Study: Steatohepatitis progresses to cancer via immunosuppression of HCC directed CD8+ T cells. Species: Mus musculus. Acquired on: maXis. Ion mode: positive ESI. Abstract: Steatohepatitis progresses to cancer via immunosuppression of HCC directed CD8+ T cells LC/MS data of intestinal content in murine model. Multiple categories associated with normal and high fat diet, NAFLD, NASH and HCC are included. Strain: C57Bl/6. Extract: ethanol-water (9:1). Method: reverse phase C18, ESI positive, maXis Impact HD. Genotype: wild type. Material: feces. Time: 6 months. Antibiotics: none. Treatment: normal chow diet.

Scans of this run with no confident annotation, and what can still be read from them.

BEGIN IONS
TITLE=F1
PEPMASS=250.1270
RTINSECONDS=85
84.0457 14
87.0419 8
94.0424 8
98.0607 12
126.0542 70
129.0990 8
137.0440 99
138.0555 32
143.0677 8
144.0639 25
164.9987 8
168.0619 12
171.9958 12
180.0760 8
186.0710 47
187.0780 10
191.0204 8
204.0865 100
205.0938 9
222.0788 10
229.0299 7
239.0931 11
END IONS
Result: Tentatively CCOC1OC(CO)C(O)C(O)C1NC(C)=O (C10H19NO6, [M+H]+). Class: Organooxygen compounds. A better scan would help confirm this.
Structure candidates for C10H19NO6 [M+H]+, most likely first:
0.61 CCOC1OC(CO)C(O)C(O)C1NC(C)=O
0.03 COC1OC(CO)C(O)C(OC)C1NC(C)=O
0.36 not listed
Peak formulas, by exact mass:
98.0607 = C5H8NO+ (loss of C5H12O5)
126.0542 = C6H8NO2+ (loss of C4H12O4)
137.0440 = C4H9O5+ (loss of C6H11NO)
138.0555 = C7H8NO2+ (loss of C3H12O4)
204.0865 = C8H14NO5+ (loss of C2H6O)

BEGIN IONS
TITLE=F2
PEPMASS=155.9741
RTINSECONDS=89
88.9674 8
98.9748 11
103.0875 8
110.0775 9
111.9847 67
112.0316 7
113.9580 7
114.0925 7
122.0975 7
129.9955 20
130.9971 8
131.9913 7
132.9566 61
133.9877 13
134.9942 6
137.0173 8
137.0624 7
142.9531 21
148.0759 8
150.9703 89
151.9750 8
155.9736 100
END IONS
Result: Reads as inorganic or metal-containing ion.

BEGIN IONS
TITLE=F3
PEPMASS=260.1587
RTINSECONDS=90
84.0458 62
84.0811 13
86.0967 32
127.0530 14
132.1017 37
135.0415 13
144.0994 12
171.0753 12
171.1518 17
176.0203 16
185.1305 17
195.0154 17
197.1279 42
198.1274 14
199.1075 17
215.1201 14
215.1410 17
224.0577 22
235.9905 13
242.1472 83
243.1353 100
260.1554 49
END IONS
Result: Ion formula probably C11H22N3O4+.

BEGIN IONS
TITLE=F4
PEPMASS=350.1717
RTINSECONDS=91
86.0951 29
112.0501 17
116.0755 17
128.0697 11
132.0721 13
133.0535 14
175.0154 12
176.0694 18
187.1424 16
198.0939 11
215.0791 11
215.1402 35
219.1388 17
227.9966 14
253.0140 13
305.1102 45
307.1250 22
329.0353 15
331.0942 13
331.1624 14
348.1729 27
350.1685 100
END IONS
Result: Low-mass fragments fit 112.0501 C4H6N3O+. Formula: undetermined. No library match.

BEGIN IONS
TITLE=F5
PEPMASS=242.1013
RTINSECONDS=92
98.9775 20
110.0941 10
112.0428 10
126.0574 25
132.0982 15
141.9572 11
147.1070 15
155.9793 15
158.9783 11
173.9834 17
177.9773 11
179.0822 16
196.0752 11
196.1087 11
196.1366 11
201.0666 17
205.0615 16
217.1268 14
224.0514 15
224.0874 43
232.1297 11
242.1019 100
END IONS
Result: Ion formula probably C11H16NO5+. A better scan would help confirm this. Some main peaks are unassigned, so the spectrum may be mixed.

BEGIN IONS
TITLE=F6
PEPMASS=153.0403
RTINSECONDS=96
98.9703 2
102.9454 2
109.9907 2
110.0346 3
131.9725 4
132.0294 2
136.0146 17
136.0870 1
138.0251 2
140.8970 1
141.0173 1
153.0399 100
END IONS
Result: Tentatively Oxypurinol, O=c1nc2[nH][nH]cc-2c(=O)[nH]1 (C5H4N4O2, [M+H]+).
Structure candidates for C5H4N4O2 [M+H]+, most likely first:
0.61 Oxypurinol, O=c1nc2[nH][nH]cc-2c(=O)[nH]1
0.04 3-hydroxy-7H-purin-6-one, O=c1ncn(O)c2nc[nH]c12
0.35 not listed
Peak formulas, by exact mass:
110.0346 = C4H4N3O+ (loss of HNCO)
153.0399 = precursor

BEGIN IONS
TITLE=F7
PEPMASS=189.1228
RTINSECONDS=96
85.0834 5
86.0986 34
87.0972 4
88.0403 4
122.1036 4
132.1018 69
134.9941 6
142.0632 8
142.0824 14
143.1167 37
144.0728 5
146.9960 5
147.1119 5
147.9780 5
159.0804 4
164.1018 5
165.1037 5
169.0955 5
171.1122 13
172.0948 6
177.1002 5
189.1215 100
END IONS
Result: Losses from the precursor: H2O to 171.1122, CH2O2 to 143.1167. Low-mass fragments fit 147.1119 C6H15N2O2+. Formula: undetermined. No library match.

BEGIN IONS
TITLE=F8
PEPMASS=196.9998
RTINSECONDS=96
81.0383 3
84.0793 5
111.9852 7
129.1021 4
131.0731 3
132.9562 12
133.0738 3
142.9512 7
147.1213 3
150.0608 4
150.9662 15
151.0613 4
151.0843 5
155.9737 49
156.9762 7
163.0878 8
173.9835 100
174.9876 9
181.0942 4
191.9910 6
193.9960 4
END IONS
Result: Reads as inorganic or metal-containing ion.

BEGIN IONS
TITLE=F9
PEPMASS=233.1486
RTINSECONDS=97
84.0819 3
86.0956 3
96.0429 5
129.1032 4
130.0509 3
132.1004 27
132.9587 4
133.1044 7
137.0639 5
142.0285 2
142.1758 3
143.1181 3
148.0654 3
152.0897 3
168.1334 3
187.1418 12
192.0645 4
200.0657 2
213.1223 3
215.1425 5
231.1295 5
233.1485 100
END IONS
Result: Ion formula probably C10H21N2O4+.

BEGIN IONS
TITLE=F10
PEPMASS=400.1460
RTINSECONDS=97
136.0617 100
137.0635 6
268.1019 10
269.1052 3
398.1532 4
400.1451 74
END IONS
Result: Tentatively Nc1ncnc2c1ncn2C1OC(COC2OC(CO)C(O)C2O)C(O)C1O or a related isomer (C15H21N5O8, [M+H]+).
Structure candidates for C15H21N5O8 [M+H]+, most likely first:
0.34 Nc1ncnc2c1ncn2C1OC(COC2OC(CO)C(O)C2O)C(O)C1O
0.18 Nc1ncnc2c1ncn2C1OC(CO)C(OC2OC(CO)C(O)C2O)C1O
0.11 Nc1ncnc2c1ncn2C1OC(CO)C(O)C1OC1OC(CO)C(O)C1O
0.04 Nc1ncnc2c1ncn2C1OC(COC2OCC(O)C(O)C2O)C(O)C1O
0.04 OCC1OC(Nc2ncnc3c2ncn3C2OC(CO)C(O)C2O)C(O)C1O
0.29 not listed
Peak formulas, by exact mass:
136.0617 = C5H6N5+
268.1019 = C9H18NO8+ (loss of C6H4N4)
400.1451 = precursor

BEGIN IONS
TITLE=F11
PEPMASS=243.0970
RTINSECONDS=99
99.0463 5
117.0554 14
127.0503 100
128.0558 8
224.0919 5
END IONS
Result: C10H15N2O5+; most likely C10H14N2O5 as [M+H]+. No structure assigned. A better scan would help confirm this.
Structure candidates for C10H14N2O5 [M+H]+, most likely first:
0.23 Thymidine, Cc1cn(C2CC(O)C(CO)O2)c(=O)[nH]c1=O
0.04 Cc1cn(C2OCC(O)C2CO)c(=O)nc1O
0.73 not listed
Peak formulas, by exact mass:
117.0554 = C5H9O3+ (loss of C5H6N2O2)
127.0503 = C5H7N2O2+ (loss of C5H8O3)

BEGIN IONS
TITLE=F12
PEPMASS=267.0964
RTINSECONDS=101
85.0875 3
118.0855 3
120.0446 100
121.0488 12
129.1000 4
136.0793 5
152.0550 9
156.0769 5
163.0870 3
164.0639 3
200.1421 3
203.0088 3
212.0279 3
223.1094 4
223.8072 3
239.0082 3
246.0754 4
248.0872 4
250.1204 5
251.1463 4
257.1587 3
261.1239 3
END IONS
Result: C12H15N2O5+; most likely C12H14N2O5 as [M+H]+. No structure assigned.
Structure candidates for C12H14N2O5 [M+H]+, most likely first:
0.26 Aminobenzoyl-glutamate, Nc1ccc(C(=O)NC(CCC(=O)O)C(=O)O)cc1
0.05 3-acetyloxy-2-[(2-aminobenzoyl)amino]propanoic acid, CC(=O)OCC(NC(=O)c1ccccc1N)C(=O)O
0.69 not listed
Peak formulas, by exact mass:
120.0446 = C7H6NO+ (loss of C5H9NO4)
152.0550 = C4H10NO5+ (loss of C8H5N)

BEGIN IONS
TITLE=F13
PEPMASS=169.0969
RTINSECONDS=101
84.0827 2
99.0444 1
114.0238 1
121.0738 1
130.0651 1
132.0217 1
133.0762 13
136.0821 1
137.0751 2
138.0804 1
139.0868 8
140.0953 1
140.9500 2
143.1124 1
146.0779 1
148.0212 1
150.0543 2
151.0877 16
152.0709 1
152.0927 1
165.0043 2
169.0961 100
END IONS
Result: C8H13N2O2+; most likely C8H12N2O2 as [M+H]+. No structure assigned.

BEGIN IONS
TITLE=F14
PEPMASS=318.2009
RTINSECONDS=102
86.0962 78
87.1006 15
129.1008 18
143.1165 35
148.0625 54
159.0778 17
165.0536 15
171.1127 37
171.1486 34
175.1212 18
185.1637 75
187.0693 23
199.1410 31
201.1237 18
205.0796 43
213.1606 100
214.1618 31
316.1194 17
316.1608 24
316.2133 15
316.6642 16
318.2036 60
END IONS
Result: Ion formula probably C14H28N3O5+. Another ion of the same compound would help confirm this.
Peak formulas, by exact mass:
86.0962 = C5H12N+
148.0625 = C8H8N2O+•
165.0536 = C9H9O3+ (loss of C5H19N3O2)
171.1127 = C8H15N2O2+ (loss of C6H13NO3)
171.1486 = C9H19N2O+ (loss of C5H9NO4)
185.1637 = C10H21N2O+ (loss of C4H7NO4)
201.1237 = C9H17N2O3+ (loss of C5H11NO2)
213.1606 = C11H21N2O2+ (loss of C3H7NO3)
318.2036 = precursor

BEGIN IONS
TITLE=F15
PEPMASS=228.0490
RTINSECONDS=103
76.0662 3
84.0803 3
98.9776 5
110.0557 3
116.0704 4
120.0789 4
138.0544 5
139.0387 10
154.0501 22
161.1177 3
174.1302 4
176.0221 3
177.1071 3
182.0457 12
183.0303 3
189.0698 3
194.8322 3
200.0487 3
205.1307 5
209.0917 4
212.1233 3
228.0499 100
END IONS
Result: Ion formula probably C9H10NO6+.

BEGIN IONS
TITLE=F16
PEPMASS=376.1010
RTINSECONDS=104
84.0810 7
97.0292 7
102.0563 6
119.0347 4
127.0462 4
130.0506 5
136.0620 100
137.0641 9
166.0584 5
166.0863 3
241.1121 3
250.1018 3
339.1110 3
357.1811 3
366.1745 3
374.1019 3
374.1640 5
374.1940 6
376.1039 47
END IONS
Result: Ion formula probably C12H19N5O7P+.
Structure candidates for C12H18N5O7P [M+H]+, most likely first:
0.36 CCOP(=O)(O)OCC1OC(n2cnc3c(N)ncnc32)C(O)C1O
0.06 COP(=O)(OC)OCC1OC(n2cnc3c(N)ncnc32)C(O)C1O
0.58 not listed
Peak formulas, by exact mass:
84.0810 = C5H10N+
97.0292 = C5H5O2+
130.0506 = C5H8NO3+
136.0620 = C5H6N5+
376.1039 = precursor

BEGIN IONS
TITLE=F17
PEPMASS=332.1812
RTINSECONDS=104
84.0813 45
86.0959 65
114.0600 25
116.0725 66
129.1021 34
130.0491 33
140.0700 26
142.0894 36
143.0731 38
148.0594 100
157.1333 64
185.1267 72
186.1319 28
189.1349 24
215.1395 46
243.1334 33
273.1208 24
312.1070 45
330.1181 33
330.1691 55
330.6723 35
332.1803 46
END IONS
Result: The ion is C14H26N3O6+. A better scan would help confirm this.

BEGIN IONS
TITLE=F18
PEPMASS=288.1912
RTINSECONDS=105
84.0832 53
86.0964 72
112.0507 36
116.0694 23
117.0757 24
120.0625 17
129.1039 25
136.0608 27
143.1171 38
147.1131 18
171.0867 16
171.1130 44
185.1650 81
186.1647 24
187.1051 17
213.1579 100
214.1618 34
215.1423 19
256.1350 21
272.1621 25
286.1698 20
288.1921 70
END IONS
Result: Ion formula probably C13H26N3O4+. A better scan would help confirm this.

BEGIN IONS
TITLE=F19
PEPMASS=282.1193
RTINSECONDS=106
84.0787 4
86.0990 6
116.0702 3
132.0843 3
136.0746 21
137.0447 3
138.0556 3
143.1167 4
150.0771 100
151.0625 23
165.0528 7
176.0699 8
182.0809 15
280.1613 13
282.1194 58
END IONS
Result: Ion formula probably C11H16N5O4+.
Peak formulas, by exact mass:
150.0771 = C6H8N5+ (loss of C5H8O4)
151.0625 = C8H9NO2+•
182.0809 = C9H12NO3+ (loss of C2H4N4O)
282.1194 = precursor

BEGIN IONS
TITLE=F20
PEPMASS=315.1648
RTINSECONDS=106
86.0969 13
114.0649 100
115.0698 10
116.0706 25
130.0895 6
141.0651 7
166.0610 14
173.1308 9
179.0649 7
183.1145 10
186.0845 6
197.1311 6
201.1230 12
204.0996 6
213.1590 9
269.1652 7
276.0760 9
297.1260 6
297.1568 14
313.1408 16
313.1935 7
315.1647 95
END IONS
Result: Low-mass fragments fit 141.0651 C6H9N2O2+, 116.0706 C5H10NO2+, 86.0969 C5H12N+. Formula: undetermined. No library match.

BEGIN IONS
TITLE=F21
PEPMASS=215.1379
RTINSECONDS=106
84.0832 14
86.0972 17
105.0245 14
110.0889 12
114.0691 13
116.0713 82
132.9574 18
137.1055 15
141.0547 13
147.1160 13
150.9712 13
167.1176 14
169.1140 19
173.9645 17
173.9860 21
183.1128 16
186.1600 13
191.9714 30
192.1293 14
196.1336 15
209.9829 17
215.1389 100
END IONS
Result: Ion formula probably C10H19N2O3+.

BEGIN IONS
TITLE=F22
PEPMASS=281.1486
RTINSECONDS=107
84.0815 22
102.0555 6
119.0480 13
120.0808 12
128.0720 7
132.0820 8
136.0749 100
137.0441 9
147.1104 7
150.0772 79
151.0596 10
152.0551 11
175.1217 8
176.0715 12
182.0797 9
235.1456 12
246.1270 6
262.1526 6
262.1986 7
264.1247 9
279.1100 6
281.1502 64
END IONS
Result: C14H21N2O4+; most likely C14H20N2O4 as [M+H]+. No structure assigned. Class: Carboxylic acids and derivatives.
Peak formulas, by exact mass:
84.0815 = C5H10N+ (loss of C9H11NO4)
102.0555 = C4H8NO2+ (loss of C10H13NO2)
120.0808 = C8H10N+ (loss of C6H11NO4)
136.0749 = C8H10NO+ (loss of C6H11NO3)
176.0715 = C10H10NO2+ (loss of C4H11NO2)
281.1502 = precursor
